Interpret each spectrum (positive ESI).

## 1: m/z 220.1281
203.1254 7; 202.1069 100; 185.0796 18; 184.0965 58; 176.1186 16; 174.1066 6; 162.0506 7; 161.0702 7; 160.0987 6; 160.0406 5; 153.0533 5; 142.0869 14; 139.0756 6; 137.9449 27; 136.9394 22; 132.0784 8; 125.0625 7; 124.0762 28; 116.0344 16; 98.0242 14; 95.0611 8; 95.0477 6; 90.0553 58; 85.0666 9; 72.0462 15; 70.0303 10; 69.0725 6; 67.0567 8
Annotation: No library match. No confident formula. By mass alone: 142.0869 C7H12NO2+, 116.0344 C4H6NO3+, 90.0553 C3H8NO2+. Observed at 0.4 min.

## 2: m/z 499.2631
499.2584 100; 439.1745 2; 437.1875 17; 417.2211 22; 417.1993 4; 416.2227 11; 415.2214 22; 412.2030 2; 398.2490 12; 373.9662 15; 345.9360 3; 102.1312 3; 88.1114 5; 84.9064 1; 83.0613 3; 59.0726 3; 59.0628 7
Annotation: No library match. Candidate ion formulas, none certain: C28H39N2O4S+ 0.09. By mass alone: 88.1114 C5H14N+, 83.0613 C4H7N2+. Observed at 0.7 min.

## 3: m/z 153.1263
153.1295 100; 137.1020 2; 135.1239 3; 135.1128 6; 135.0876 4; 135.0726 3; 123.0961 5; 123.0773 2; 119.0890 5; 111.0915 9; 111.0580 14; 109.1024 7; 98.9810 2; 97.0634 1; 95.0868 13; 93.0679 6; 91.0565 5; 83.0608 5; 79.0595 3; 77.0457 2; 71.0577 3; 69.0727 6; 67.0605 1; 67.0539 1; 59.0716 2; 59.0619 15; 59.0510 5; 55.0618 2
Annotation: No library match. No confident formula. By mass alone: 111.0915 C6H11N2+, 83.0608 C4H7N2+, 67.0539 C5H7+. Observed at 0.8 min.

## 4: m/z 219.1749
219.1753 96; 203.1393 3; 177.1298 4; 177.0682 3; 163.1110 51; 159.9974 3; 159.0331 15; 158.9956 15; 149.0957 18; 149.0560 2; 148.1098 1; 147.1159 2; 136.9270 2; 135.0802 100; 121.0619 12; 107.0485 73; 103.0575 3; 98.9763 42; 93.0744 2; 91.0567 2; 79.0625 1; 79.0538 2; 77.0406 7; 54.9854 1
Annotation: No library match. Candidate ion formulas, none certain: C15H23O+ 0.75. Under C15H23O+: peaks explained: 163.1110 C11H15O+, 149.0957 C10H13O+, 135.0802 C9H11O+, 107.0485 C7H7O+. Observed at 1.1 min.

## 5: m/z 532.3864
532.3845 100 C28H54NO8+ precursor; 515.3593 30 C28H51O8+ loss of NH3; 497.3814 1; 489.2582 2; 489.2121 1; 473.2061 3; 435.3744 1; 427.3004 1; 403.2468 3; 403.2313 6 C20H35O8+; 385.2729 2 C25H37O3+; 359.1997 1; 321.2395 2; 315.1822 2 C16H27O6+; 303.2305 1; 277.2140 6; 271.1516 1; 233.1857 3; 209.1141 1; 177.1148 1; 165.0909 1 C10H13O2+; 133.0837 3; 121.0645 1; 89.0598 1
Annotation: Ion formula probably C28H54NO8+. This scan alone may not settle the call. Confidence 0.58. Observed at 1.2 min.
Chance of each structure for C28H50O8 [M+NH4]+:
  CC(C)(C)CC(C)(C)c1ccc(OCCOCCOCCOCCOCCOCCOCCO)cc1 35%
  CCCCCC(C)(C)c1ccc(OCCOCCOCCOCCOCCOCCOCCO)cc1 3%
  not listed 62%

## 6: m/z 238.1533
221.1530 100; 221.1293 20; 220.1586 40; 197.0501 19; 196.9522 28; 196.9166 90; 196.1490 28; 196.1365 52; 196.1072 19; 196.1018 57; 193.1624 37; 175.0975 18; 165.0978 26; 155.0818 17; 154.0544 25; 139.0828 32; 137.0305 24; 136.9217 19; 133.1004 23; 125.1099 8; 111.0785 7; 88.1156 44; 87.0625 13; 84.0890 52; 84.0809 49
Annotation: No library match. No confident formula. Precursor loses C3H6 to 196.1072. By mass alone: 155.0818 C7H11N2O2+, 133.1004 C10H13+, 84.0809 C5H10N+. Possible markers: 84.0809 (lysine or pipecolate immonium). Observed at 1.3 min.

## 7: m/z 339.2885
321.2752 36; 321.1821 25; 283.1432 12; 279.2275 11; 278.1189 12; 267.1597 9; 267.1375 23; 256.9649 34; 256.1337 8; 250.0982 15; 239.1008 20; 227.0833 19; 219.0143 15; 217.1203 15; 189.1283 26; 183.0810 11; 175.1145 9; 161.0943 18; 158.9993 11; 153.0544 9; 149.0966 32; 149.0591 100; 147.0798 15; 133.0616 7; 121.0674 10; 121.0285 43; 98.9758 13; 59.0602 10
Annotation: Ion formula probably C21H39O3+. This scan alone may not settle the call. Observed at 1.4 min.

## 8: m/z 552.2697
552.2727 100 C26H44NNaO8P+ precursor; 509.2266 19 C24H39NaO8P+ loss of C2H5N; 506.2640 1 C25H42NNaO6P+ loss of CH2O2; 494.2387 2 C24H40NaO7P+•; 476.2217 2; 463.2308 3; 463.2216 1 C23H37NaO6P+ loss of C3H7NO2; 463.1998 1; 411.2774 1; 411.2452 11; 389.2927 1; 389.2585 2; 367.2834 17; 274.2699 2; 257.1960 1; 164.0096 4; 120.9651 2
Annotation: Ion formula probably C26H44NNaO8P+. Observed at 1.4 min.

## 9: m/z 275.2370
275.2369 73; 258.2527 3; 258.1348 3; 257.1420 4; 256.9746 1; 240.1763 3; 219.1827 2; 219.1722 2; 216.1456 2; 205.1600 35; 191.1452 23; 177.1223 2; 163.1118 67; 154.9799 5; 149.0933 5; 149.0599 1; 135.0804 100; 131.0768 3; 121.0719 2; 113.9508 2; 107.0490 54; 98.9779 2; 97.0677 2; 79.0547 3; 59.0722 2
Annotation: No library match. Candidate ion formulas, none certain: C19H31O+ 0.61. Under C19H31O+: peaks explained: 163.1118 C11H15O+, 135.0804 C9H11O+, 107.0490 C7H7O+. Observed at 2.3 min.

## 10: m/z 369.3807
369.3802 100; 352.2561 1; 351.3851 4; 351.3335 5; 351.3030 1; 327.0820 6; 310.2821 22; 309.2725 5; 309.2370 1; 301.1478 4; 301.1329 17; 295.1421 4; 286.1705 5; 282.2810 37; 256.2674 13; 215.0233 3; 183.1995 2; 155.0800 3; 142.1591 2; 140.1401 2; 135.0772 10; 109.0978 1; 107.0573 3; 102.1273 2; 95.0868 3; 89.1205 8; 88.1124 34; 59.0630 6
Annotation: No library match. No confident formula. By mass alone: 102.1273 C6H16N+, 88.1124 C5H14N+. Observed at 2.4 min.

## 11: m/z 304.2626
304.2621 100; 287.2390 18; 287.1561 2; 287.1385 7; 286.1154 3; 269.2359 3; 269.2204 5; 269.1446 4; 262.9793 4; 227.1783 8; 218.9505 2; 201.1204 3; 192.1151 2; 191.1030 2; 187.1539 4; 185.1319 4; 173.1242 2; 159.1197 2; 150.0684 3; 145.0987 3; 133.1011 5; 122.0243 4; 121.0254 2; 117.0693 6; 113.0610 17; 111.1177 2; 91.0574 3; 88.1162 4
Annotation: Ion formula probably C20H34NO+. Observed at 2.7 min.

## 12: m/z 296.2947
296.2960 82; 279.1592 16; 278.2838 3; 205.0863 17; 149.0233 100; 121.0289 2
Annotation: Ion formula probably C19H38NO+. This ion alone may not settle the call. Much of the strong signal is not assigned to this ion. Observed at 2.8 min.

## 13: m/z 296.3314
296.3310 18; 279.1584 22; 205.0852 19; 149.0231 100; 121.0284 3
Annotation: Ion formula probably C20H42N+. May be an in-source fragment. Much of the strong signal is not assigned to this ion. Observed at 3.1 min.

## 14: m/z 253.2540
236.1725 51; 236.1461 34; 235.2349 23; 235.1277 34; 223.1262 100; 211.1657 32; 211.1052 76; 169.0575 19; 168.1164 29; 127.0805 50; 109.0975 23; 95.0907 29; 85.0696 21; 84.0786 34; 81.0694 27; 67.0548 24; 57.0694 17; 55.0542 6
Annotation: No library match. No confident formula. By mass alone: 81.0694 C6H9+, 67.0548 C5H7+, 57.0694 C4H9+, 55.0542 C4H7+. Observed at 3.2 min.

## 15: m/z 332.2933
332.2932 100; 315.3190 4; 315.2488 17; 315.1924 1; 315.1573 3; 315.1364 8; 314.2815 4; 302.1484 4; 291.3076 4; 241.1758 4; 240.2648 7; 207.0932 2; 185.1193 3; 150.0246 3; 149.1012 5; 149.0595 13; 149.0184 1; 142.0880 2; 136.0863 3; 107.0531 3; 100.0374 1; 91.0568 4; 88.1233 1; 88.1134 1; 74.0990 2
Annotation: Ion formula probably C20H39NNaO+. This ion alone may not settle the call. Observed at 3.6 min.

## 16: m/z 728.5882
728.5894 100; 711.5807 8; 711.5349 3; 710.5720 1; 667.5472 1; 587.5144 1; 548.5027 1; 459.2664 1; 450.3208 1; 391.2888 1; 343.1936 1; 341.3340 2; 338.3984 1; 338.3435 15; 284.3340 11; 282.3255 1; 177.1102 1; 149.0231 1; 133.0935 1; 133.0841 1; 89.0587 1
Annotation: Ion formula probably C38H82NO11+. This spectrum alone may not be enough to confirm it. Observed at 4.2 min.

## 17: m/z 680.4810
680.4894 43; 663.5672 1; 663.4543 100 C42H64O4P+ loss of NH3; 627.2735 2; 607.3908 25 C38H56O4P+ loss of C4H11N; 585.1725 1; 551.3276 18 C34H48O4P+; 495.4005 1; 495.2646 14 C30H40O4P+; 439.2054 3; 284.3319 3; 184.0731 2
Annotation: Likely Tris(2,4-di-tert-butylphenyl)phosphate, CC(C)(C)c1ccc(OP(=O)(Oc2ccc(C(C)(C)C)cc2C(C)(C)C)Oc2ccc(C(C)(C)C)cc2C(C)(C)C)c(C(C)(C)C)c1 or a close isomer (C42H63O4P, [M+NH4]+). Likely class: Organic phosphoric acids and derivatives. Confidence 0.75. Observed at 4.4 min.
Chance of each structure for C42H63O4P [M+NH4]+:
  Tris(2,4-di-tert-butylphenyl)phosphate, CC(C)(C)c1ccc(OP(=O)(Oc2ccc(C(C)(C)C)cc2C(C)(C)C)Oc2ccc(C(C)(C)C)cc2C(C)(C)C)c(C(C)(C)C)c1 36%
  not listed 64%

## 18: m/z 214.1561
214.1547 49 C10H20N3O2+ precursor; 197.1614 7; 197.1280 100 C10H17N2O2+ loss of NH3; 172.9836 14; 155.0814 37 C7H11N2O2+ loss of C3H9N; 154.9758 4; 128.0791 5; 127.0860 10 C6H11N2O+ loss of C4H9NO; 127.0325 3; 113.0356 27 C4H5N2O2+; 112.9671 7; 85.0406 23 C3H5N2O+; 84.0866 1; 84.0795 4
Annotation: Ion formula probably C10H20N3O2+. Confidence 0.86. Observed at 4.5 min.

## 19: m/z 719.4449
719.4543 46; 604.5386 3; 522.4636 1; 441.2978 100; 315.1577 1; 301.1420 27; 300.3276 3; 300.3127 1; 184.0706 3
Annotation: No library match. Candidate ion formulas, none certain: C37H64N2NaO10+ 0.18. Observed at 4.8 min.

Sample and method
Species: Mus musculus
Time: 16 weeks of age
Treatment: high-fat diet plus streptozotocin
Strain: C57BL/6
Material: dorsal root ganglia
Title: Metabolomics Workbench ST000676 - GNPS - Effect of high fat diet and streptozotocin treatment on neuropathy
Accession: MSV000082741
